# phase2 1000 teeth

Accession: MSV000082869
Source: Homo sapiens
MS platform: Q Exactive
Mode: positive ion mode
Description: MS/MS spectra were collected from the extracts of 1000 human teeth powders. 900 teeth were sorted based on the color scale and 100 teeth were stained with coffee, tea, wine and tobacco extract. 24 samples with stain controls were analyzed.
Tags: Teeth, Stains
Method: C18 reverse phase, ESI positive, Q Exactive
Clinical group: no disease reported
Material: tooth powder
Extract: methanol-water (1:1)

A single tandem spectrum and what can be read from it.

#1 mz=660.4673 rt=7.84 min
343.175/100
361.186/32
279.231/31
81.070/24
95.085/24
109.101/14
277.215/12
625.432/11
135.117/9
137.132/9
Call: Mass differences fit H2O + NH3 to 625.432. Best ion formula, uncertain: C36H62N5O6+.
Structure candidates for C36H61N5O6 [M+H]+, most likely first: 11% CCCCCCCCCCCCCCCCC(NC(=O)CCCCCCCCCCCNc1ccc([N+](=O)[O-])c2nonc12)C(=O)O (in silico) | 89% something else
